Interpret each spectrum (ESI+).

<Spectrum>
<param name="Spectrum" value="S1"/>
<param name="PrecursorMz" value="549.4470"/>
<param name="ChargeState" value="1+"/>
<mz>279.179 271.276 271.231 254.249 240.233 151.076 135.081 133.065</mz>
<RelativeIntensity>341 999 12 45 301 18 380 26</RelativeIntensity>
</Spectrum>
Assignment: Ranked ion formulas (unconfirmed): C33H61N2O2S+ (97% of fragment height). Top candidate: [M+H]+ of C33H60N2O2S. If C33H61N2O2S+: peaks explained: 279.179 C17H27OS+, 271.276 C16H35N2O+, 254.249 C16H32NO+, 240.233 C15H30NO+, 135.081 C9H11O+. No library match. RT 721 s.

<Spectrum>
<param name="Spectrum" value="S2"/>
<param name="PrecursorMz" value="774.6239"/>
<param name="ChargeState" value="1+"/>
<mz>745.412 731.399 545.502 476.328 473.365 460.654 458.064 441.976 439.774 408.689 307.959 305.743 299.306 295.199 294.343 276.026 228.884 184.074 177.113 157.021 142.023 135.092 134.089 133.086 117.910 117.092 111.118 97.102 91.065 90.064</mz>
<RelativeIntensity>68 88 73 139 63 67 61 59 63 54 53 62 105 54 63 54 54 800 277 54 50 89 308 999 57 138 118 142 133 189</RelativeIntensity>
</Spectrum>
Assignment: By mass alone: 133.086 C6H13O3+, 111.118 C8H15+, 97.102 C7H13+. Possible markers: 133.086 (polyethylene glycol unit). No formula scored well. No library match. RT 723 s.

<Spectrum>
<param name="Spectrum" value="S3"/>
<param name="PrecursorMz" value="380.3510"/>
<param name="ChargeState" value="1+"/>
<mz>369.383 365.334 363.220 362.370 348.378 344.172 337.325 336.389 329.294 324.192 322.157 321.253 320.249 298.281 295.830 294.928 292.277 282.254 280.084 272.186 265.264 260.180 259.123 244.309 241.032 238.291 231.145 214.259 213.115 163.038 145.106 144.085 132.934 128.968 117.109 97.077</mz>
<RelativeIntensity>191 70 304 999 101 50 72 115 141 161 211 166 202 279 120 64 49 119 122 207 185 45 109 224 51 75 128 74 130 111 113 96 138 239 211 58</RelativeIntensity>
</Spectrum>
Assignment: Tentative composition C22H47NNaO2+. Another ion of the same compound would help confirm this. Some main peaks are unassigned, so the spectrum may be mixed. RT 726 s.

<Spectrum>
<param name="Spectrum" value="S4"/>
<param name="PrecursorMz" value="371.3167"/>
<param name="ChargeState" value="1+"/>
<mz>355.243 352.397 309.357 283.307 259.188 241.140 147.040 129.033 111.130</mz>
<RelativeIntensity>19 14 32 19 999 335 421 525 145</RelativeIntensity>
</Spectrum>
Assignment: Ion formula C22H43O4+; adduct and structure open. This scan alone may not settle the call. Some main peaks are unassigned, so the spectrum may be mixed. RT 727 s.

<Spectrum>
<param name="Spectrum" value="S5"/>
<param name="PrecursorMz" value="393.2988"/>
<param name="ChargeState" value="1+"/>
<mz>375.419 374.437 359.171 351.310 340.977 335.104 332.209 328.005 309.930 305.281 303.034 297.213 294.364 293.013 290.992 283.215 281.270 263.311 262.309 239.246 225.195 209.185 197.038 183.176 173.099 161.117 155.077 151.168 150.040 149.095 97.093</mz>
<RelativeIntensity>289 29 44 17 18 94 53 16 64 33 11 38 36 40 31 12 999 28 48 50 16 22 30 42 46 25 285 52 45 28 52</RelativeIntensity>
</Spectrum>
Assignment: Ion formula C22H42NaO4+; adduct and structure open. Another ion of the same compound would help confirm this. RT 729 s.

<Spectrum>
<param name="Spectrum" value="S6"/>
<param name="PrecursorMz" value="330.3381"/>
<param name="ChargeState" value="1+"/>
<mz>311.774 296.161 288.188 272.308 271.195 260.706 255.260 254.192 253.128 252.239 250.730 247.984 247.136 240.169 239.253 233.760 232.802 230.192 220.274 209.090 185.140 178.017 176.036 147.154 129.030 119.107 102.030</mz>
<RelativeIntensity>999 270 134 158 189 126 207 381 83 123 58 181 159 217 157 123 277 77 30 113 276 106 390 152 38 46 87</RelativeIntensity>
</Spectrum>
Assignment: Tentative composition C20H44NO2+. This scan alone may not settle the call. Some main peaks are unassigned, so the spectrum may be mixed. RT 730 s.

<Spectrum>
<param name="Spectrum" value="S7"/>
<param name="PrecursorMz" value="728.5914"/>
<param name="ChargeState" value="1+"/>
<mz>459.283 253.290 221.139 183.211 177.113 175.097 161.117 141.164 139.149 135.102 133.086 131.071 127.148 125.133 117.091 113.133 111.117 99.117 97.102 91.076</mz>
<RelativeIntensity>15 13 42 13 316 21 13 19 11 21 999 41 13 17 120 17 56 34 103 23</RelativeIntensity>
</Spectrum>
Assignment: Tentatively CCCCCCCCCCCCCCCCCCOCCOCCOCCOCCOCCOCCOCCOCCOCCOCCO or a related isomer (C38H78O11, [M+NH4]+). (p = 0.63). RT 731 s.
Chance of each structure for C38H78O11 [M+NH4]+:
- 0.63 CCCCCCCCCCCCCCCCCCOCCOCCOCCOCCOCCOCCOCCOCCOCCOCCO
- 0.37 something else
Assigned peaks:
- 97.102 C7H13+
- 111.117 C8H15+
- 117.091 C6H13O2+
- 131.071 C6H11O3+

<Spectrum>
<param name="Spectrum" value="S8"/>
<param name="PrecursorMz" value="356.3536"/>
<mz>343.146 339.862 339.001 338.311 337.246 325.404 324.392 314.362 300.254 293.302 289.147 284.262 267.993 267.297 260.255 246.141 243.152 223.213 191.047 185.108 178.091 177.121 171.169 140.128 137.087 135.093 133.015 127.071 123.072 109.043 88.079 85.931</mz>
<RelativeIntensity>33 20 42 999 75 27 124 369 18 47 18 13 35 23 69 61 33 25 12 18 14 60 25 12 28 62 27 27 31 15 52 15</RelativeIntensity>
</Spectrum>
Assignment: Tentative composition C22H46NO2+. Some main peaks are unassigned, so the spectrum may be mixed. RT 732 s.

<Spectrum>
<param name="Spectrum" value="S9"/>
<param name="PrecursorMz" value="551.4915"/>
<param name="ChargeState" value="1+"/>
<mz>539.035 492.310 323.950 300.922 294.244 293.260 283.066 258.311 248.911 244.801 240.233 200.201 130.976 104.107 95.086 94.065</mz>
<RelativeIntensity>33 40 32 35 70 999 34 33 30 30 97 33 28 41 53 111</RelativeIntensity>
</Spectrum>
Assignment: By mass alone: 95.086 C7H11+, 94.065 C6H8N+. Ranked ion formulas (unconfirmed): C32H63N4O3+ (56% of fragment height). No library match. RT 733 s.

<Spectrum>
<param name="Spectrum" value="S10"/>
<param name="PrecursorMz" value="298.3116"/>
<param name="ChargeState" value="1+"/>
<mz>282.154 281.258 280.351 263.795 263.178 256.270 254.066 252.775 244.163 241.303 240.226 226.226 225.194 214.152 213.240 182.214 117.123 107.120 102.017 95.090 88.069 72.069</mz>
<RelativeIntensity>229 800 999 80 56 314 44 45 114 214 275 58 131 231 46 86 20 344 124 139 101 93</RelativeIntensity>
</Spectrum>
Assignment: Ion formula C19H40NO+; adduct and structure open. This scan alone may not settle the call. Some main peaks are unassigned, so the spectrum may be mixed. RT 736 s.

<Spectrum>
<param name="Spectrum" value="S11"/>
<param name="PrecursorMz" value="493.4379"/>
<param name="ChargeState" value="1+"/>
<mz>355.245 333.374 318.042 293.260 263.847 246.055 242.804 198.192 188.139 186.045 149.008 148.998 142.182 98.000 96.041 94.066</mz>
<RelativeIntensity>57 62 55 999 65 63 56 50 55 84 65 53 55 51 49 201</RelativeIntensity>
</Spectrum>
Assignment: Tentative composition C30H57N2O3+. This scan alone may not settle the call. (p = 0.70). RT 737 s.
Assigned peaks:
- 94.066 C6H8N+
- 293.260 C18H33N2O+

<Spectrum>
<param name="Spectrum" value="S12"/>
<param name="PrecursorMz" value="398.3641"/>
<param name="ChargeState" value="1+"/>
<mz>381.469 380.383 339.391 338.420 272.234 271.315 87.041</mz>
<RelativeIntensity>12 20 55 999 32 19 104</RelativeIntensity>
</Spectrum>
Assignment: Tentative composition C24H48NO3+. This scan alone may not settle the call. Some main peaks are unassigned, so the spectrum may be mixed. RT 738 s.

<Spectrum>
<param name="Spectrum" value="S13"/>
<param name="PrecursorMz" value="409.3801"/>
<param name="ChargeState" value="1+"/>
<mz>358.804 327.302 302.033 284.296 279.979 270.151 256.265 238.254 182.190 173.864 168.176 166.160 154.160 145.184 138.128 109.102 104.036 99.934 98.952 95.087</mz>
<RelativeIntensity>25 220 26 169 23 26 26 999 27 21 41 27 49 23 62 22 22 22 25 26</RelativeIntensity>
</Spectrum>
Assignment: Tentative composition C25H49N2O2+. (p = 0.87). RT 741 s.
Assigned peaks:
- 138.128 C9H16N+
- 154.160 C10H20N+
- 168.176 C11H22N+
- 238.254 C16H32N+ (loss of C9H17NO2)
- 284.296 C18H38NO+ (loss of C7H11NO)
- 327.302 C19H39N2O2+ (loss of C6H10)

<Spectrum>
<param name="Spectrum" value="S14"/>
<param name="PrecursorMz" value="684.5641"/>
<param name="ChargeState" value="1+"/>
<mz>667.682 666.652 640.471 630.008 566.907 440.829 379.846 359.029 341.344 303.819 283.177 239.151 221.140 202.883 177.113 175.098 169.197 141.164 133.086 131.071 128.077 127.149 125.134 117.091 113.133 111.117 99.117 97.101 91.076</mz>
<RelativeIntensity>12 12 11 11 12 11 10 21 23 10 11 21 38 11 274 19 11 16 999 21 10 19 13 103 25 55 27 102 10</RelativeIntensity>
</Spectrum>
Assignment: Tentatively CCCCCCCCCCCCCCCCCCOCCOCCOCCOCCOCCOCCOCCOCCOCCO or a related isomer (C36H74O10, [M+NH4]+). (p = 0.62). RT 743 s.
Chance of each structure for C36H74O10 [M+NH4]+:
- 0.62 CCCCCCCCCCCCCCCCCCOCCOCCOCCOCCOCCOCCOCCOCCOCCO
- 0.38 something else
Assigned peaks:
- 97.101 C7H13+
- 111.117 C8H15+
- 117.091 C6H13O2+

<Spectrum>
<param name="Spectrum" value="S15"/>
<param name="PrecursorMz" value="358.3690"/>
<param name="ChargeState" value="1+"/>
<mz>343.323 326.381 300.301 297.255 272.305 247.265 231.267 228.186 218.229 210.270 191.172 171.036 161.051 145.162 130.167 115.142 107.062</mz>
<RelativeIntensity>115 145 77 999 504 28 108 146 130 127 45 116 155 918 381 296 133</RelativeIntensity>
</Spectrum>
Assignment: Ion formula C22H48NO2+; adduct and structure open. RT 745 s.

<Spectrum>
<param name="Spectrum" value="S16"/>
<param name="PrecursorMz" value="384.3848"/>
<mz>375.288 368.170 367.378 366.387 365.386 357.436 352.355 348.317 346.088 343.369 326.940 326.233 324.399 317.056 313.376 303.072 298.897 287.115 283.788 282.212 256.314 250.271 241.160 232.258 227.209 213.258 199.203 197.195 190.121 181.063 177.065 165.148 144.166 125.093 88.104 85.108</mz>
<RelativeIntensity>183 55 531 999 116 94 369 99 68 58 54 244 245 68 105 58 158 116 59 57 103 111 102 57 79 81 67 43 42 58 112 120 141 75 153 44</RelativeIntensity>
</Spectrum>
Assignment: Tentative composition C24H50NO2+. Some main peaks are unassigned, so the spectrum may be mixed. RT 746 s.

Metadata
Species: Homo sapiens
MS platform: LTQ Orbitrap Velos
Study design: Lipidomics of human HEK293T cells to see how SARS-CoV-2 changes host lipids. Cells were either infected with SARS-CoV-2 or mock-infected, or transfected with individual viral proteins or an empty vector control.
Strain: HEK293T
Treatment: GFP plasmid
Time: 48 h
Material: cells
Dataset: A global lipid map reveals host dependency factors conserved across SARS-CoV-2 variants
